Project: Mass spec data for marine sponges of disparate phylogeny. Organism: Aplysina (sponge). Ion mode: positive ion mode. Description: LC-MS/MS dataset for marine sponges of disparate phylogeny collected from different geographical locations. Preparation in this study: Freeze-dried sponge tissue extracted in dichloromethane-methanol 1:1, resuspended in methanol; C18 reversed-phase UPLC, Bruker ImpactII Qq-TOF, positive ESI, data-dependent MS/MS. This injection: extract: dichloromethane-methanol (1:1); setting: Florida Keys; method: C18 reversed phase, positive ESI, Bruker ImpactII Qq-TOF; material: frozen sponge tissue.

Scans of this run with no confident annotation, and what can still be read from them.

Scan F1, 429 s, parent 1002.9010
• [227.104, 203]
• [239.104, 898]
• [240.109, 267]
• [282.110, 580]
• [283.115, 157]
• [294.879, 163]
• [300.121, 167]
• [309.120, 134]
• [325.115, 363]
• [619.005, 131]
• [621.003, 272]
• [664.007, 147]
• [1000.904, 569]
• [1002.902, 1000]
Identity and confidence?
No confident match or formula.

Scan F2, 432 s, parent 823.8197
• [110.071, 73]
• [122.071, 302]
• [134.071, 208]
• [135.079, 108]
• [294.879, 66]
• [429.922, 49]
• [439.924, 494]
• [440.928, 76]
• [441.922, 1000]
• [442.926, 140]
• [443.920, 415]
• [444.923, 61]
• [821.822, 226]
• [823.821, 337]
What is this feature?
Small ions: 134.071 C7H8N3+, 122.071 C6H8N3+, 110.071 C5H8N3+.

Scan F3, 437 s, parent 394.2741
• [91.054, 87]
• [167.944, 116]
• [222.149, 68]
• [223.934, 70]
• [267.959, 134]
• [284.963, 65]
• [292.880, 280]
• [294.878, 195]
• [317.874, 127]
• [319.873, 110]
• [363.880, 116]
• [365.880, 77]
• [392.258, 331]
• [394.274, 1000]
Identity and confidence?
Composition C26H36NO2+; not identified further. A better scan would help confirm this.

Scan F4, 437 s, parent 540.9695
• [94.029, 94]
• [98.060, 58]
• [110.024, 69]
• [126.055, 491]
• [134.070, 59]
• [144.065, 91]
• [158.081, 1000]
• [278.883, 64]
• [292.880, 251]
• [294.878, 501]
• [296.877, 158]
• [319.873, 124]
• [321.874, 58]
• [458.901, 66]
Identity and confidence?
Small ions: 144.065 C6H10NO3+, 126.055 C6H8NO2+, 110.024 C5H4NO2+, 98.060 C5H8NO+, 94.029 C5H4NO+.

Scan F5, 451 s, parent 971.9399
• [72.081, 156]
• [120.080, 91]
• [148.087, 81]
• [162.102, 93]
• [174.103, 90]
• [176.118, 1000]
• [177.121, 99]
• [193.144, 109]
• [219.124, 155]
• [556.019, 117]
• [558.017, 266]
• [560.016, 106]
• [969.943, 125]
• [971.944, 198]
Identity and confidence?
Small ions: 174.103 C10H12N3+, 162.102 C9H12N3+, 148.087 C8H10N3+, 120.080 C8H10N+, 72.081 C4H10N+.

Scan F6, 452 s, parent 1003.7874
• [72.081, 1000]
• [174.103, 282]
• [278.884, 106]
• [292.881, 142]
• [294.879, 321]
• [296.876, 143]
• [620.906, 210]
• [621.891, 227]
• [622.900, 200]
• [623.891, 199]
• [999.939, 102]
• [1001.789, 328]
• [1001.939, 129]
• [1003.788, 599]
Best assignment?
Small ions: 174.103 C10H12N3+, 72.081 C4H10N+.

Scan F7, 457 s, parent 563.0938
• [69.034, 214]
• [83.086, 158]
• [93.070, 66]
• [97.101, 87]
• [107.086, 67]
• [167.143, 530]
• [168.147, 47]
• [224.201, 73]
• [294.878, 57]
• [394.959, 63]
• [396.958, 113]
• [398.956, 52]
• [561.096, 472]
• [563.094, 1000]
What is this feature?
Small ions: 107.086 C8H11+, 97.101 C7H13+, 93.070 C7H9+, 83.086 C6H11+, 69.034 C4H5O+.

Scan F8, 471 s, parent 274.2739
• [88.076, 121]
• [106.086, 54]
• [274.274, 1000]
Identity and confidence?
Ion formula probably C16H36NO2+. A better scan would help confirm this.
Annotated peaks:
  274.274 = precursor
  106.086 = C4H12NO2+
  88.076 = C4H10NO+
Structure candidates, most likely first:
  Palmitic acid, CCCCCCCCCCCCCCCC(=O)O as [M+NH4]+ 0.30
  Lauryldiethanolamine, CCCCCCCCCCCCN(CCO)CCO as [M+H]+ 0.04
  none of these 0.66
